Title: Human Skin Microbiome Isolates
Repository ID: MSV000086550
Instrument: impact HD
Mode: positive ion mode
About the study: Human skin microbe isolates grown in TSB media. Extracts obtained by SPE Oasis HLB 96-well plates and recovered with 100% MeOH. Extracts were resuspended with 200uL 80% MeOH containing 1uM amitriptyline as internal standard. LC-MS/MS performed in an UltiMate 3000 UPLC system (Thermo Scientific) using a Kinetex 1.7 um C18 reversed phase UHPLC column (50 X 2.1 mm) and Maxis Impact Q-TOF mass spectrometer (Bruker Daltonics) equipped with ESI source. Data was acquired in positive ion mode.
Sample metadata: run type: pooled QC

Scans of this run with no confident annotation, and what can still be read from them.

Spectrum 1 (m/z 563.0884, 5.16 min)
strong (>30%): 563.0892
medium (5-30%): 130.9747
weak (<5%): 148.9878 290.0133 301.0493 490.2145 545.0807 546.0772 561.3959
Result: Likely inorganic or metal-containing ion. A better scan would help confirm this.

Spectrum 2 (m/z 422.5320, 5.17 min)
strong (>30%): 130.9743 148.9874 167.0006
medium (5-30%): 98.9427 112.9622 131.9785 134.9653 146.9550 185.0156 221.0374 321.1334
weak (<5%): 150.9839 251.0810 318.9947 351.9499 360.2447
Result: Likely inorganic or metal-containing ion. A better scan would help confirm this.

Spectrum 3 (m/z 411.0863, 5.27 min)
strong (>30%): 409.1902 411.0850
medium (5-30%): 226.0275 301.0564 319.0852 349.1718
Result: Likely inorganic or metal-containing ion. A better scan would help confirm this.

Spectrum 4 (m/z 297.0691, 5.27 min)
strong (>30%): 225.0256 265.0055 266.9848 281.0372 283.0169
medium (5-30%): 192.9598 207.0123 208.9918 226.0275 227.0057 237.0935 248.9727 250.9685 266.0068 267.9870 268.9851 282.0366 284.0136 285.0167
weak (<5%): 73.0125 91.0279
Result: Likely metal adduct ion.

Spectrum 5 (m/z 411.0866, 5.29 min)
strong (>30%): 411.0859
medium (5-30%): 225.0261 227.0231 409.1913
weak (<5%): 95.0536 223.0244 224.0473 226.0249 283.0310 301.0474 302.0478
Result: Likely metal adduct ion.

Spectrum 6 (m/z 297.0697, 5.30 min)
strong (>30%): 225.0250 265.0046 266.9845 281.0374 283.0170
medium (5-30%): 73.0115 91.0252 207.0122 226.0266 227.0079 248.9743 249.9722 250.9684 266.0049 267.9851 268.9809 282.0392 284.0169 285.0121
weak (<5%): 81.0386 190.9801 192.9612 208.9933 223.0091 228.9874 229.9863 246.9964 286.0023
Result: Likely metal adduct ion.

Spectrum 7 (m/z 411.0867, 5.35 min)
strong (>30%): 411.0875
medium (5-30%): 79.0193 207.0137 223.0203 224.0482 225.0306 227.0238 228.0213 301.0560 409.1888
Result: Likely inorganic or metal-containing ion. A better scan would help confirm this.

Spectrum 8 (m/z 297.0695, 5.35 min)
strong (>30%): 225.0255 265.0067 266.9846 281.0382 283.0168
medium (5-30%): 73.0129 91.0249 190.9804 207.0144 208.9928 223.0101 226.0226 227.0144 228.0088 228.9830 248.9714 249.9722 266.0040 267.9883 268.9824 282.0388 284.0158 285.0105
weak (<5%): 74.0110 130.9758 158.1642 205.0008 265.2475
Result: Likely metal adduct ion.

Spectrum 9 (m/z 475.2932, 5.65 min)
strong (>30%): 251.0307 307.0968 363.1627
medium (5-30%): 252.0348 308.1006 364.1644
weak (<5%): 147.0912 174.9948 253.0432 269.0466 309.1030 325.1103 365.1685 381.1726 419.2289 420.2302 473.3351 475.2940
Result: Tentative composition C26H35N8O+. Another ion of the same compound would help confirm this. Some main peaks are unassigned, so the spectrum may be mixed.

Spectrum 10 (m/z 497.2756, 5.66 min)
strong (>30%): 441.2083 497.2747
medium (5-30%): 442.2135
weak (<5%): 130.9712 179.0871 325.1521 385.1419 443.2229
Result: Tentative composition C26H34N8NaO+. A better scan would help confirm this.

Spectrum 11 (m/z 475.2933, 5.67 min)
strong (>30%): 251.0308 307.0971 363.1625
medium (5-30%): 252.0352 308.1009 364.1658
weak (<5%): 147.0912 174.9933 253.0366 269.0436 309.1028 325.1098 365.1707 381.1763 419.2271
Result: Tentative composition C26H35N8O+. Another ion of the same compound would help confirm this. Some main peaks are unassigned, so the spectrum may be mixed.

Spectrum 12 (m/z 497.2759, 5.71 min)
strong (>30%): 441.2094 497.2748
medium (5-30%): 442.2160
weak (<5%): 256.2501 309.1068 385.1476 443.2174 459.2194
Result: Tentative composition C26H34N8NaO+. A better scan would help confirm this.

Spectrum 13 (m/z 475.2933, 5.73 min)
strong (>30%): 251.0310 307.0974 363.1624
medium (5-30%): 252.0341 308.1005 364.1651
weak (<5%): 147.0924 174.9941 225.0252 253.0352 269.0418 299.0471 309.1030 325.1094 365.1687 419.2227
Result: Tentative composition C26H35N8O+. Another ion of the same compound would help confirm this. Some main peaks are unassigned, so the spectrum may be mixed.

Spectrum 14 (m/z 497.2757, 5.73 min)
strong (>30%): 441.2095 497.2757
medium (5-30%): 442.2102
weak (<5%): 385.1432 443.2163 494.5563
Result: Tentative composition C26H34N8NaO+. A better scan would help confirm this.

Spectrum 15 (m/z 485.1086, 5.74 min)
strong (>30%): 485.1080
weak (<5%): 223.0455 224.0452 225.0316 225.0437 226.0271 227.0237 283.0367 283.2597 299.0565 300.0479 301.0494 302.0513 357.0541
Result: Likely siloxane background ion. A better scan would help confirm this.
